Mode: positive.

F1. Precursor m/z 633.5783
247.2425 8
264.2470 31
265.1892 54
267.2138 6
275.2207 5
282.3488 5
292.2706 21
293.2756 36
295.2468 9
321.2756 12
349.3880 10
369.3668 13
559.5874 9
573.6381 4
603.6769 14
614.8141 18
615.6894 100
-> Ion formula probably C41H77O4+. A better scan would help confirm this. Elutes at 3929 s.

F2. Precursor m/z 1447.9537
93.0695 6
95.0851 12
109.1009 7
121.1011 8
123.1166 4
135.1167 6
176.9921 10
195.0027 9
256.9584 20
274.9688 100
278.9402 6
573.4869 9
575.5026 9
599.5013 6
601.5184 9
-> Ion formula probably C79H142NaO17P2+. Confidence 0.66. Elutes at 3931 s.
Peak formulas, by exact mass: 274.9688 C3H10NaO9P2+; 256.9584 C3H8NaO8P2+; 195.0027 C3H9NaO6P+; 176.9921 C3H7NaO5P+; 135.1167 C10H15+; 123.1166 C9H15+; 121.1011 C9H13+; 109.1009 C8H13+; 95.0851 C7H11+; 93.0695 C7H9+

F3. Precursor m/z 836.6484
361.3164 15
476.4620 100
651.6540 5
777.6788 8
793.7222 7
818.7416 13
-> Ion formula C49H91NO7P+; adduct and structure open. A better scan would help confirm this. Elutes at 3933 s.

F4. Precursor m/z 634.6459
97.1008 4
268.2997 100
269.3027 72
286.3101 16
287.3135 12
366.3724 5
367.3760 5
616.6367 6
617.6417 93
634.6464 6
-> Ion C42H84NO2+, likely [M+H]+ of C42H83NO2; structure open. Elutes at 3934 s.

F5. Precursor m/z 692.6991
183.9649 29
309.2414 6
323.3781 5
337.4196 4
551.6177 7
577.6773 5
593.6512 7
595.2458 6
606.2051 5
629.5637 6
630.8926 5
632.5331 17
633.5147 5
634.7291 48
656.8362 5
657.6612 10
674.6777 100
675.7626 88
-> Reads as inorganic or metal-containing ion. Confidence 0.65. Elutes at 3936 s.

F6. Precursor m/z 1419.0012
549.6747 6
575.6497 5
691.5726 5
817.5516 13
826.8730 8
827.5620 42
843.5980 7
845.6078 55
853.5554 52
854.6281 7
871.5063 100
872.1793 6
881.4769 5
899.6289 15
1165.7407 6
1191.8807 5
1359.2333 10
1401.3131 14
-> Ion formula probably C77H146NO17P2+. Some main peaks are unassigned, so the spectrum may be mixed. Elutes at 3938 s.

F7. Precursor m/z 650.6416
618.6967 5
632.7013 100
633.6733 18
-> Ion formula C42H84NO3+; adduct and structure open. A better scan would help confirm this. Elutes at 3940 s.

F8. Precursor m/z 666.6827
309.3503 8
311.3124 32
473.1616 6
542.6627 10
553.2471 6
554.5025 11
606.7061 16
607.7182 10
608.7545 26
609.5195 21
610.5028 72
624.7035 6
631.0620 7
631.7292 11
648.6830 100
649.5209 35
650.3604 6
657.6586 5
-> Reads as inorganic or metal-containing ion. Confidence 0.65. Elutes at 3941 s.

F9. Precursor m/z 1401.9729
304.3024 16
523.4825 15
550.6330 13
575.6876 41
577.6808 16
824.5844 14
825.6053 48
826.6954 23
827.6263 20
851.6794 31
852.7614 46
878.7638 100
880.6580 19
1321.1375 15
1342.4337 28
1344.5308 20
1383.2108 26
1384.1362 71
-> Ion formula probably C77H143O17P2+. Another ion of the same compound would help confirm this. Some main peaks are unassigned, so the spectrum may be mixed. Elutes at 3947 s.

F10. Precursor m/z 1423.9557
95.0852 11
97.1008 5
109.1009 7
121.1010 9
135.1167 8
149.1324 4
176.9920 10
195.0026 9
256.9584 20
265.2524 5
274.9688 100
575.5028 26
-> Tentatively the lipid CL 68:4 (C77H142O17P2, [M+Na]+). Confidence 0.52. Elutes at 3951 s.
Peak formulas, by exact mass: 274.9688 C3H10NaO9P2+; 265.2524 C18H33O+; 256.9584 C3H8NaO8P2+; 195.0026 C3H9NaO6P+; 176.9920 C3H7NaO5P+; 149.1324 C11H17+; 135.1167 C10H15+; 121.1010 C9H13+; 109.1009 C8H13+; 97.1008 C7H13+; 95.0852 C7H11+

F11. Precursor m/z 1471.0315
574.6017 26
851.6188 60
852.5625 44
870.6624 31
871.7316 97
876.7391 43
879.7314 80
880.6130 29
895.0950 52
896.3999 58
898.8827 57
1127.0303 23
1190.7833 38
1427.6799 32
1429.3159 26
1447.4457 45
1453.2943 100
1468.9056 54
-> Ion formula probably C81H150NO17P2+. Some main peaks are unassigned, so the spectrum may be mixed. Elutes at 3961 s.

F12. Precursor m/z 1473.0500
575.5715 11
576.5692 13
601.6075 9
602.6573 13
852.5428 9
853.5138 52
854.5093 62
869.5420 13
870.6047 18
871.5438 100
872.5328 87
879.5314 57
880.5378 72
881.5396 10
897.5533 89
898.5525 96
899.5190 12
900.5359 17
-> Ion formula probably C81H152NO17P2+. A better scan would help confirm this. Some main peaks are unassigned, so the spectrum may be mixed. Elutes at 3963 s.

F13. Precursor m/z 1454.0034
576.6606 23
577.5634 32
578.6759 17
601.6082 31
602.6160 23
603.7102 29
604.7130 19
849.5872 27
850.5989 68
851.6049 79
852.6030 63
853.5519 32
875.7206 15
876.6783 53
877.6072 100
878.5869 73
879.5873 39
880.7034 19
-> Ion formula probably C81H147O17P2+. Another ion of the same compound would help confirm this. Some main peaks are unassigned, so the spectrum may be mixed. Elutes at 3969 s.

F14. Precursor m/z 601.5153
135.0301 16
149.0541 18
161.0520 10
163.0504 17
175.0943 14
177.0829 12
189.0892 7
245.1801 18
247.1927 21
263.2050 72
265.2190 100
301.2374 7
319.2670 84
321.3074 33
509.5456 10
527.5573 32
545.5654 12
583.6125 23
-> Ion formula probably C39H69O4+. A better scan would help confirm this. Elutes at 3974 s.

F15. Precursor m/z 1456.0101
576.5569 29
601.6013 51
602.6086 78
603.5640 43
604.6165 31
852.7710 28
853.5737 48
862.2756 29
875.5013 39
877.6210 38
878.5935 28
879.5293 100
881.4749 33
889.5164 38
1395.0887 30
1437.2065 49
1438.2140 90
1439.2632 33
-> Ion formula probably C81H149O17P2+. Another ion of the same compound would help confirm this. Some main peaks are unassigned, so the spectrum may be mixed. Elutes at 3977 s.

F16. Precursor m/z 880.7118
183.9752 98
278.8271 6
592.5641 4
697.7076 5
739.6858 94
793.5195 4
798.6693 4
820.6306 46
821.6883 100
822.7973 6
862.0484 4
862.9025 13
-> Ion formula probably C52H99NO7P+. Elutes at 3984 s.

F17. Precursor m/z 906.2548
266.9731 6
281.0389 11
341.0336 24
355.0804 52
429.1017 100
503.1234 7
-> Reads as siloxane background ion. A better scan would help confirm this. Confidence 0.93. Elutes at 3987 s.

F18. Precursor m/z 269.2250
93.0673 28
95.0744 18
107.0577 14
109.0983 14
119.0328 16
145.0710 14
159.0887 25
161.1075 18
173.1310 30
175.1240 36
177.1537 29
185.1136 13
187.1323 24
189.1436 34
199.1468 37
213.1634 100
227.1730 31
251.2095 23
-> Ion formula probably C20H29+. Some main peaks are unassigned, so the spectrum may be mixed. Elutes at 3993 s.

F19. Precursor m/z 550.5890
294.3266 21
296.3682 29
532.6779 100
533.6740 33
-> Ion formula probably C37H76NO+. Elutes at 3995 s.

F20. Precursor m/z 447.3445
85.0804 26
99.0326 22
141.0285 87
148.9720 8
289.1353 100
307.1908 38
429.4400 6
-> Ion formula probably C28H47O4+. A better scan would help confirm this. Some main peaks are unassigned, so the spectrum may be mixed. Elutes at 4008 s.

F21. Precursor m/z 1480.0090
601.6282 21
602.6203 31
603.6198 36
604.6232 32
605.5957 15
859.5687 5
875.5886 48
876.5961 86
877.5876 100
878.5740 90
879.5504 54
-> Ion formula probably C81H148NaO17P2+. What was isolated is the M+2 isotope of that ion. Elutes at 4009 s.

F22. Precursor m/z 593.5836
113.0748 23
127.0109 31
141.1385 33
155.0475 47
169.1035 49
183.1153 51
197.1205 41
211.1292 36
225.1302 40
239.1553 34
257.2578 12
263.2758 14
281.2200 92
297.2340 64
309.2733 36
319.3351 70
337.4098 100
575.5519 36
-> Ion formula probably C39H77O3+. A better scan would help confirm this. Some main peaks are unassigned, so the spectrum may be mixed. Elutes at 4012 s.

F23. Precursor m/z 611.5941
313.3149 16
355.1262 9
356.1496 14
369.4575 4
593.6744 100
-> Ion formula probably C39H79O4+. Another ion of the same compound would help confirm this. Some main peaks are unassigned, so the spectrum may be mixed. Elutes at 4013 s.

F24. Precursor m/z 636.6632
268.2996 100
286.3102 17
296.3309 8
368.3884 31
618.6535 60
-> Tentatively N-[(2S,3R)-3-hydroxyoctadecan-2-yl]tetracosanamide, CCCCCCCCCCCCCCCCCCCCCCCC(=O)NC(C)C(O)CCCCCCCCCCCCCCC or a related isomer (C42H85NO2, [M+H]+). Confidence 0.53. Elutes at 4016 s.
Peak formulas, by exact mass: 618.6535 C42H84NO+; 368.3884 C24H50NO+; 296.3309 C20H42N+; 286.3102 C18H40NO+; 268.2996 C18H38N+
Candidates for C42H85NO2 [M+H]+, with the chance of each: N-[(2S,3R)-3-hydroxyoctadecan-2-yl]tetracosanamide, CCCCCCCCCCCCCCCCCCCCCCCC(=O)NC(C)C(O)CCCCCCCCCCCCCCC 0.53; N-(1-hydroxyoctadecan-2-yl)tetracosanamide, CCCCCCCCCCCCCCCCCCCCCCCC(=O)NC(CO)CCCCCCCCCCCCCCCC 0.05; something else 0.42

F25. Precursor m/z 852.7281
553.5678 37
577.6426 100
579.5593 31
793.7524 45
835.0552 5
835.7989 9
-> Ion formula probably C51H98NO8+. A better scan would help confirm this. Elutes at 4018 s.

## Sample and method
Source: Homo sapiens
Instrument: LTQ Orbitrap Velos
Study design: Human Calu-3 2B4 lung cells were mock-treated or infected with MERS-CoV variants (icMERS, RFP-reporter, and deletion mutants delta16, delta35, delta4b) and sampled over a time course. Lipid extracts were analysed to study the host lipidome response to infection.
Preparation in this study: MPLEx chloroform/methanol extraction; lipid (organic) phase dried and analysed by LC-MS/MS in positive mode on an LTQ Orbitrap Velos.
Method: lipidomics, positive mode
Material: Calu-3 2B4 cells
Time: 0 hours
Treatment: icMERS-CoV infection
Data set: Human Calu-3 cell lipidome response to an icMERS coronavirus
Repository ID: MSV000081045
